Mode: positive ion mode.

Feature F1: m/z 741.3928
	mz: 155.0806 h: 86 label: C7H11N2O2+
	mz: 183.1486 h: 162 label: C10H19N2O+
	mz: 211.1470 h: 114 label: C16H19+
	mz: 229.1511 h: 152
	mz: 230.1140 h: 497
	mz: 244.1268 h: 171
	mz: 245.1285 h: 113 label: C14H17N2O2+
	mz: 293.1593 h: 126
	mz: 326.2070 h: 101
	mz: 337.2256 h: 155 label: C22H29N2O+
	mz: 365.2171 h: 217
	mz: 366.2244 h: 111
	mz: 484.2902 h: 305
	mz: 485.2918 h: 125
	mz: 512.2867 h: 285
	mz: 513.2905 h: 141
	mz: 594.3298 h: 147
	mz: 741.3932 h: 999 label: C36H53N8O9+ precursor
Result: C36H53N8O9+; most likely C36H52N8O9 as [M+H]+. No structure assigned. Confidence 0.90. tR 3.8 min.
Chance of each structure for C36H52N8O9 [M+H]+: CCC(C)C(NC(=O)C1CCCN1C(=O)CNC(=O)C1CCCN1C(=O)C(N)Cc1ccccc1)C(=O)N1CCCC1C(=O)NC(CC(N)=O)C(=O)O (54%); CC(C)CC(NC(=O)C1CCCN1C(=O)CNC(=O)C1CCCN1C(=O)C(N)Cc1ccccc1)C(=O)N1CCCC1C(=O)NC(CC(N)=O)C(=O)O (in silico) (3%); none of these (43%)

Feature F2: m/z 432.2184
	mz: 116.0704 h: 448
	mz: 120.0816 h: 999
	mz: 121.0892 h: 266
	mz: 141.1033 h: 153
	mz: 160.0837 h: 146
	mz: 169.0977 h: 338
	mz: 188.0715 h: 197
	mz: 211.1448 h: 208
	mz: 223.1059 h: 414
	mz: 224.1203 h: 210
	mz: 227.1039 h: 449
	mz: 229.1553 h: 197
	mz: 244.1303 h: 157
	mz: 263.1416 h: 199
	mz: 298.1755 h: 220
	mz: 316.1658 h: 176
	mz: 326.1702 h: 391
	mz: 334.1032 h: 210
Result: Small ions: 120.0816 C8H10N+, 116.0704 C5H10NO2+. Commonly read as 120.0816 (phenylalanine immonium), though other structures fit. No formula scored well. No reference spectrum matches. tR 4.3 min.

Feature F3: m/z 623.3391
	mz: 114.0929 h: 203
	mz: 169.0555 h: 241
	mz: 169.1338 h: 335 label: C9H17N2O+
	mz: 197.1281 h: 349 label: C10H17N2O2+
	mz: 212.0986 h: 423
	mz: 229.1205 h: 214
	mz: 229.1544 h: 999 label: C11H21N2O3+
	mz: 230.1580 h: 225
	mz: 245.1113 h: 370 label: C10H17N2O5+
	mz: 296.1941 h: 409
	mz: 331.1553 h: 222
	mz: 357.1088 h: 258
	mz: 395.2631 h: 387
	mz: 396.2605 h: 239
	mz: 423.2297 h: 222 label: C18H35N2O9+
	mz: 474.7414 h: 381
	mz: 492.2548 h: 283
	mz: 620.3151 h: 230
Result: Tentative composition C29H47N6O9+. The call may need more than this one scan. Confidence 0.56. tR 4.4 min.

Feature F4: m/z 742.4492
	mz: 155.0857 h: 420 label: C12H11+
	mz: 183.1503 h: 667
	mz: 197.1257 h: 319
	mz: 211.1426 h: 364 label: C11H19N2O2+
	mz: 229.1539 h: 805 label: C11H21N2O3+
	mz: 233.1283 h: 699 label: C13H17N2O2+
	mz: 261.1208 h: 369
	mz: 302.1465 h: 337
	mz: 303.1555 h: 308
	mz: 324.2282 h: 606 label: C17H30N3O3+
	mz: 338.1358 h: 441
	mz: 399.2018 h: 553
	mz: 437.2049 h: 563
	mz: 438.2000 h: 361
	mz: 441.3076 h: 999
	mz: 442.3137 h: 436
	mz: 512.2837 h: 500
	mz: 625.3771 h: 335
Result: Tentative composition C38H60N7O8+. Confidence 0.58. tR 4.5 min.
Chance of each structure for C38H59N7O8 [M+H]+: CCC(C)C(NC(=O)C(NC(=O)C1CCCN1C(=O)C(Cc1ccccc1)NC(=O)C1CCCN1C(=O)CN)C(C)CC)C(=O)NC(C(=O)O)C(C)C (38%); CCC(C)C(NC(=O)C1CCCN1C(=O)C(Cc1ccccc1)NC(=O)C1CCCN1C(=O)CN)C(=O)NC(CC(C)C)C(=O)NC(C(=O)O)C(C)C (7%); none of these (55%)

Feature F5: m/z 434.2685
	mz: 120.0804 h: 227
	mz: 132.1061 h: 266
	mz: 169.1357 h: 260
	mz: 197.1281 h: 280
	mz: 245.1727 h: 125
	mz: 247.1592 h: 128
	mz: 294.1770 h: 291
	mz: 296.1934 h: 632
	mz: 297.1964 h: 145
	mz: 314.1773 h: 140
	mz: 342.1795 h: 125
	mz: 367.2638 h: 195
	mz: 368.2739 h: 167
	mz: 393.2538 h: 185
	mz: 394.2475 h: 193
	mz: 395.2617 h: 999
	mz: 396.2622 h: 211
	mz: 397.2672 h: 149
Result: Small ions: 120.0804 C8H10N+. Commonly read as 120.0804 (phenylalanine immonium), though other structures fit. No formula scored well. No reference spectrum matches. tR 4.6 min.

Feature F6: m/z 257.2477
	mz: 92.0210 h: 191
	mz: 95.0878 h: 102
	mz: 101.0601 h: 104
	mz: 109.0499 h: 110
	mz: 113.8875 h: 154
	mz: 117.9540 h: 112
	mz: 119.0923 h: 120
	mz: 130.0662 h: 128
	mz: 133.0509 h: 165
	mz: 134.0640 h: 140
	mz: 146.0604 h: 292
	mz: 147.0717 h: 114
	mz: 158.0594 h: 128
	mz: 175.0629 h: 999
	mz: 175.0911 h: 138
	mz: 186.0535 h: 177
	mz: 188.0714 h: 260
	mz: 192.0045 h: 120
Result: Tentative composition C16H33O2+. Much of the strong signal is not assigned to this ion. tR 9.0 min.

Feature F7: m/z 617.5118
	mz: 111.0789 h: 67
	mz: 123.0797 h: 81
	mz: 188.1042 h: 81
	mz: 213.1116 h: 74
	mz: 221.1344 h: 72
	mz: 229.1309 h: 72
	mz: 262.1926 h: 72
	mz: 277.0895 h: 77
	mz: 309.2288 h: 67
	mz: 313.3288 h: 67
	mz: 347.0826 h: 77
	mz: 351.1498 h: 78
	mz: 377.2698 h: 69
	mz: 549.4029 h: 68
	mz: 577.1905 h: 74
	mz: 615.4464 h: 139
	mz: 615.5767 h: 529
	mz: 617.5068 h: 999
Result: Tentative composition C37H70NaO5+. tR 9.7 min.

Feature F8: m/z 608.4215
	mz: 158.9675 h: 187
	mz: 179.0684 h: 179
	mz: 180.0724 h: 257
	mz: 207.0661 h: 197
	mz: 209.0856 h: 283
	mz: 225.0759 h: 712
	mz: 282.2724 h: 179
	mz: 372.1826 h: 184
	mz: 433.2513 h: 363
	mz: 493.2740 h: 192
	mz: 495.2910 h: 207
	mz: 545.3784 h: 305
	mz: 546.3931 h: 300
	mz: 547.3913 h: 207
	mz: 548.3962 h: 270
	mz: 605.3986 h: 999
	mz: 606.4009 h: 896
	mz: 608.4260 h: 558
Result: Losses from the precursor: C2H4O2 to 548.3962. No formula scored well. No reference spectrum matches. tR 10.4 min.

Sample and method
Organism: Pseudomonas aeruginosa
Mass spectrometer: maXis
Preparation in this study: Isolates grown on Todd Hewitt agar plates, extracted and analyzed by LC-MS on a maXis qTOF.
Sample: medium: Todd Hewitt agar; material: clinical isolate from cystic fibrosis patient
Data set: CF Strains Todd Hewitt Agar
Keywords: Cystic fibrosis, bacterial isolates
